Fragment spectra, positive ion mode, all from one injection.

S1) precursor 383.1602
BIG PEAKS, over 20%: 383.160 [C21H23N2O5+ precursor]
MID-SIZE PEAKS, 5 to 20%: 267.113 [C16H15N2O2+]
SMALL PEAKS, up to 5%: 130.065 [C9H8N+]; 249.102; 251.117; 268.116; 309.123; 343.109; 355.165
-> Likely formula C21H22N2O5 ([M+H]+, ion C21H23N2O5+). tR 198 s.
Possible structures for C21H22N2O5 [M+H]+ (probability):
  0.16 CCC=Cc1ccc(-c2cc3cn(C4CC(O)C(CO)O4)c(=O)nc3o2)cc1
  0.08 CCC=Cc1cccc(-c2cc3cn(C4CC(O)C(CO)O4)c(=O)nc3o2)c1
  0.07 C=CCN1C(=O)C2(C(C(C)=O)=C(C)OC(N)=C2C(=O)OCC)c2ccccc21
  0.05 CCC=Cc1ccccc1-c1cc2cn(C3CC(O)C(CO)O3)c(=O)nc2o1
  0.64 none of these

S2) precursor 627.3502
BIG PEAKS, over 20%: 155.081 [C7H11N2O2+]; 183.149 [C10H19N2O+]; 211.144 [C11H19N2O2+]; 217.133 [C13H17N2O+]; 240.170 [C12H22N3O2+]; 268.165 [C13H22N3O3+]; 337.223; 365.218 [C18H29N4O4+]; 480.281 [C23H38N5O6+]; 484.291 [C26H38N5O4+]; 512.286 [C27H38N5O5+]; 627.350 [C32H47N6O7+ precursor]
MID-SIZE PEAKS, 5 to 20%: 116.071 [C5H10NO2+]; 120.081 [C8H10N+]; 127.086 [C6H11N2O+]; 229.155 [C11H21N2O3+]; 245.128 [C14H17N2O2+]; 252.134 [C12H18N3O3+]; 302.150 [C16H20N3O3+]; 326.207 [C16H28N3O4+]; 366.221; 383.229 [C18H31N4O5+]; 453.712; 467.264 [C26H35N4O4+]; 468.711; 485.294; 490.266 [C24H36N5O6+]; 513.290
-> Likely formula C32H46N6O7 ([M+H]+, ion C32H47N6O7+). Likely class: Polypeptides. tR 207 s.
Possible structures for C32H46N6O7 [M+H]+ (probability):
  0.07 CCC(C)C(NC(=O)C1CCCN1C(=O)CNC(=O)C1CCCN1C(=O)C(N)Cc1ccccc1)C(=O)N1CCCC1C(=O)O (in silico)
  0.05 CC(C)CC(NC(=O)C1CCCN1C(=O)CNC(=O)C1CCCN1C(=O)C(N)Cc1ccccc1)C(=O)N1CCCC1C(=O)O (in silico)
  0.88 none of these

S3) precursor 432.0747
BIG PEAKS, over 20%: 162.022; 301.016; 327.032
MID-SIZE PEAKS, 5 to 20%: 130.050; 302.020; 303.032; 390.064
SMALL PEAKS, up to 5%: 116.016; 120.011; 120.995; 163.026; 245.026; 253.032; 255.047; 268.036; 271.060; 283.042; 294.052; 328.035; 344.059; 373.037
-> Tentative formulas, best first: C20H18NO8S+ (100% of fragment height). If C20H18NO8S+: fragment formulas: 390.064 C18H16NO7S+, 327.032 C17H11O5S+, 303.032 C15H11O5S+, 301.016 C15H9O5S+, 162.022 C5H8NO3S+. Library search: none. tR 206 s.

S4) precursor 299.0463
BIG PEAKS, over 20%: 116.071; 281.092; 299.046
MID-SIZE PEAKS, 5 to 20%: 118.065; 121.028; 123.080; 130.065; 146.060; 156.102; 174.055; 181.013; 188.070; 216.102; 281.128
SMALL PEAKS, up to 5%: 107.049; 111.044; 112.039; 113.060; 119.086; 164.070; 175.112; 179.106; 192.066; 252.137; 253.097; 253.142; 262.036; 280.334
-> The ion is C13H12N2NaO3S+. Another ion of the same compound would help confirm this. tR 201 s.

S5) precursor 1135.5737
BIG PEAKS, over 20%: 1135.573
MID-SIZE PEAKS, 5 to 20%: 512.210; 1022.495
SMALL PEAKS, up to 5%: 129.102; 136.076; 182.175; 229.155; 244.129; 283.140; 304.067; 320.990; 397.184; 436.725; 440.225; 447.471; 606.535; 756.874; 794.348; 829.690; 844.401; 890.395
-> Fragments with one fitting formula: 136.076 C8H10NO+, 129.102 C6H13N2O+. No confident formula. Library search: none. tR 193 s.

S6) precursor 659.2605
BIG PEAKS, over 20%: 120.081 [C8H10N+]; 166.086 [C9H12NO2+]; 284.128 [C17H18NO3+]; 330.134 [C18H20NO5+]
MID-SIZE PEAKS, 5 to 20%: 206.081 [C11H12NO3+]; 285.132; 312.123 [C18H18NO4+]
SMALL PEAKS, up to 5%: 103.054; 107.049; 116.070; 121.065 [C8H9O+]; 121.084; 129.102; 137.060; 144.044; 147.044; 164.070; 167.089; 186.019; 213.123; 215.139; 229.155; 263.139; 270.113; 308.037; 313.126; 329.056; 331.137
-> Likely formula C18H19NO5 ([2M+H]+, ion C36H39N2O10+). Likely class: Carboxylic acids and derivatives. Another ion of the same compound would help confirm this. tR 223 s.

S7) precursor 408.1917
BIG PEAKS, over 20%: 274.134 [C18H16N3+]; 291.134 [C15H19N2O4+]; 408.192 [C23H26N3O4+ precursor]
SMALL PEAKS, up to 5%: 101.060; 109.065; 110.071; 120.081; 121.028; 123.080; 130.065; 131.070; 144.044 [C9H6NO+]; 159.092; 169.086; 174.055; 175.087; 187.037; 188.071; 202.023; 203.031; 233.092; 263.139; 274.071; 275.074; 275.137; 292.137; 319.165; 391.095
-> Likely formula C23H25N3O4 ([M+H]+, ion C23H26N3O4+). tR 210 s.

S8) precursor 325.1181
BIG PEAKS, over 20%: 325.118 [C18H17N2O4+ precursor]
MID-SIZE PEAKS, 5 to 20%: 261.042; 279.080; 284.058
SMALL PEAKS, up to 5%: 118.065; 120.081 [C8H10N+]; 123.080 [C8H11O+]; 130.065 [C9H8N+]; 144.044 [C9H6NO+]; 162.022; 164.070 [C9H10NO2+]; 169.086; 176.053; 226.017; 231.092 [C16H11N2+ (C2H6O4 lost)]; 243.032; 244.045; 247.087 [C16H11N2O+ (C2H6O3 lost)]; 262.045; 265.097 [C16H13N2O2+ (C2H4O2 lost)]; 275.081 [C17H11N2O2+ (CH6O2 lost)]; 279.113 [C17H15N2O2+ (CH2O2 lost)]; 280.083; 285.061; 307.108 [C18H15N2O3+ (H2O lost)]
-> Likely formula C18H16N2O4 ([M+H]+, ion C18H17N2O4+). tR 200 s.

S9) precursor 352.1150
BIG PEAKS, over 20%: 205.047 [C9H10NaO4+]; 352.115 [C18H19NNaO5+ precursor]
MID-SIZE PEAKS, 5 to 20%: 120.081 [C8H10N+]; 142.063 [C8H9NNa+]; 144.044 [C9H6NO+]; 188.068 [C9H11NNaO2+]
SMALL PEAKS, up to 5%: 101.060; 107.049; 109.065; 113.060; 115.075; 121.065; 123.080; 130.065; 131.070; 136.076; 137.096; 174.055; 193.083; 202.050; 205.098; 206.051; 206.080; 236.107; 247.107; 262.086; 278.082; 311.111
-> Ion formula probably C18H19NNaO5+. tR 223 s.

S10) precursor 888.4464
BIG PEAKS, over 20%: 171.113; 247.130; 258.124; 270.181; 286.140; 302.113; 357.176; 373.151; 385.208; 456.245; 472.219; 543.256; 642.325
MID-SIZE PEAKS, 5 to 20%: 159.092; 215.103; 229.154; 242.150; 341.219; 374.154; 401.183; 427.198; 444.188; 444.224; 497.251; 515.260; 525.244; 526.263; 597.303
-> Fragments with one fitting formula: 159.092 C10H11N2+. No confident formula. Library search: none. tR 202 s.

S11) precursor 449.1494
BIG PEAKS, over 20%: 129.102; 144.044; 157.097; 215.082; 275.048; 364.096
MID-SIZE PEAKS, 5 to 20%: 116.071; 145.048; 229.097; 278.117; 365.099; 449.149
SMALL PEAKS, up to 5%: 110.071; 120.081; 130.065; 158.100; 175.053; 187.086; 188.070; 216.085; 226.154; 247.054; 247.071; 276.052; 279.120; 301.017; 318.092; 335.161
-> Fragments with one fitting formula: 157.097 C7H13N2O2+, 116.071 C5H10NO2+. Tentative formulas, best first: C20H25N4O6S+ (97% of fragment height). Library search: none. tR 201 s.

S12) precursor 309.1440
BIG PEAKS, over 20%: 175.087 [C10H11N2O+]; 189.102 [C11H13N2O+]; 309.144 [C15H21N2O5+ precursor]
MID-SIZE PEAKS, 5 to 20%: 190.106; 248.128 [C14H18NO3+ (CH3NO2 lost)]
SMALL PEAKS, up to 5%: 105.070; 115.087; 116.071; 120.081; 123.080; 130.065; 146.060; 161.107 [C10H13N2+]; 164.107; 166.086; 176.090; 176.107; 197.090; 205.977; 230.117; 236.107; 249.132; 264.066; 291.133
-> Ion formula probably C15H21N2O5+. tR 191 s.

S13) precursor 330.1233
BIG PEAKS, over 20%: 330.124 [C20H16N3O2+ precursor]
MID-SIZE PEAKS, 5 to 20%: 120.081 [C8H10N+]; 284.117 [C19H14N3+ (CH2O2 lost)]
SMALL PEAKS, up to 5%: 107.049 [C7H7O+]; 121.084; 136.076 [C8H10NO+]; 144.065; 166.086; 188.071 [C11H10NO2+]; 196.097; 285.121
-> Ion formula probably C20H16N3O2+. tR 216 s.

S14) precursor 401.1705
BIG PEAKS, over 20%: 267.113 [C16H15N2O2+]; 401.171 [C21H25N2O6+ precursor]
MID-SIZE PEAKS, 5 to 20%: 383.160 [C21H23N2O5+ (H2O lost)]
SMALL PEAKS, up to 5%: 116.071; 120.081; 121.028 [C7H5O2+]; 128.107; 130.050 [C5H8NO3+]; 130.065; 147.092; 159.092; 174.055; 188.071; 191.081 [C10H11N2O2+]; 202.050; 238.087 [C15H12NO2+]; 252.992; 253.995; 254.987; 263.139; 268.117; 281.149 [C14H21N2O4+]; 307.129 [C15H19N2O5+ (C6H6O lost)]; 382.035; 383.038; 384.030; 384.164
-> Ion formula probably C21H25N2O6+. tR 209 s.

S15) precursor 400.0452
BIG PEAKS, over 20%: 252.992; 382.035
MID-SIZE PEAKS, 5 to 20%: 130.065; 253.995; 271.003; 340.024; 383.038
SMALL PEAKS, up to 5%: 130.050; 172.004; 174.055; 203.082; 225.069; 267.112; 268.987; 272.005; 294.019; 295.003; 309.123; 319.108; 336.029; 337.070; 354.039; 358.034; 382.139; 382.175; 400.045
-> Precursor loses H2O to 382.035, C5H7NO3 to 271.003. Fragments with one fitting formula: 130.065 C9H8N+. Tentative formulas, best first: C14H14N3O9S+ (87% of fragment height). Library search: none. tR 206 s.

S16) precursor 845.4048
BIG PEAKS, over 20%: 227.103 [C10H15N2O4+]; 263.139 [C14H19N2O3+]; 356.145; 413.166; 675.298; 676.302
MID-SIZE PEAKS, 5 to 20%: 129.102 [C6H13N2O+]; 155.082 [C7H11N2O2+]; 199.108 [C9H15N2O3+]; 266.113 [C12H16N3O4+]; 320.160; 357.149; 385.187; 431.193; 449.203; 498.257; 555.279; 657.287; 845.414
SMALL PEAKS, up to 5%: 115.087 [C5H11N2O+]; 127.087 [C6H11N2O+]; 244.129; 264.143; 316.114; 414.171; 526.251; 556.280; 583.271
-> Likely formula C39H56N8O13 ([M+H]+, ion C39H57N8O13+). tR 190 s.

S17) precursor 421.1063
BIG PEAKS, over 20%: 130.065 [C9H8N+]; 276.054 [C10H14NO6S+]; 277.064 [C13H13N2O3S+]
MID-SIZE PEAKS, 5 to 20%: 117.055 [C5H9O3+]; 118.065 [C8H8N+]; 132.011 [C4H6NO2S+]; 144.044 [C9H6NO+]; 162.037 [C9H8NS+]; 216.048 [C12H10NOS+]; 232.081 [C9H14NO6+]; 240.066 [C14H10NO3+]; 241.069; 249.070 [C12H13N2O2S+]; 278.068; 304.049 [C11H14NO7S+]; 393.111 [C18H21N2O6S+ (CO lost)]; 403.098 [C19H19N2O6S+ (H2O lost)]; 421.106 [C19H21N2O7S+ precursor]
SMALL PEAKS, up to 5%: 131.068; 158.060; 160.006; 188.016; 240.032; 248.058 [C9H14NO5S+]; 258.043 [C10H12NO5S+]; 259.053; 375.101 [C18H19N2O5S+ (CH2O2 lost)]; 402.099
-> Likely formula C19H20N2O7S ([M+H]+, ion C19H21N2O7S+). tR 196 s.

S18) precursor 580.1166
BIG PEAKS, over 20%: 162.022; 179.048; 197.071; 229.043; 233.059; 273.033; 275.048
MID-SIZE PEAKS, 5 to 20%: 144.044; 181.060 [C8H9N2O3+]; 198.078; 199.071; 224.058; 230.046; 231.044; 241.061; 255.022; 263.030; 274.037; 307.020; 330.036; 332.070; 348.047; 358.031; 405.068; 407.084; 451.074 [C13H26Cl2N4O5PS+]; 505.084 [C16H28Cl2N4O6PS+ (C2H5NO2 lost)]
SMALL PEAKS, up to 5%: 386.079
-> Ion formula probably C18H33Cl2N5O8PS+. Likely class: Carboxylic acids and derivatives. tR 209 s.
Possible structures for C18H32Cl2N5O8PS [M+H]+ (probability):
  0.10 CN1C(SCC(NC(=O)CCC(N)C(=O)O)C(=O)NCC(=O)O)CCOP1(=O)N(CCCl)CCCl (in silico)
  0.04 NC(CCC(=O)NC(CSC1CCOP(=O)(N(CCCl)CCCCl)N1)C(=O)NCC(=O)O)C(=O)O (in silico)
  0.86 none of these

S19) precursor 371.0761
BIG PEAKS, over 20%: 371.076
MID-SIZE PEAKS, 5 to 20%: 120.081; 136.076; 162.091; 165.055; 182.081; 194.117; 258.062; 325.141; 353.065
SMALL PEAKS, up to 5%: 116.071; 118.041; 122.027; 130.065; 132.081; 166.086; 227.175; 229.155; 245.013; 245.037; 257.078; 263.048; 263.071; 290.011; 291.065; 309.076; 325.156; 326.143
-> Precursor loses H2O to 353.065. Fragments with one fitting formula: 136.076 C8H10NO+, 132.081 C9H10N+, 130.065 C9H8N+, 120.081 C8H10N+, 116.071 C5H10NO2+. No confident formula. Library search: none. tR 198 s.

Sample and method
Organism: Streptomyces sp.
Instrument: Q Exactive
Study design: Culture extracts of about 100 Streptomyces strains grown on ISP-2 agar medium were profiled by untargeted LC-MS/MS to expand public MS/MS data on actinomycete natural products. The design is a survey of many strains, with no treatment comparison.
Run details: extract: methanol; time: 14 days; method: C18 reversed phase, positive mode DDA, Q Exactive; medium: ISP-2 agar; material: culture extract
Data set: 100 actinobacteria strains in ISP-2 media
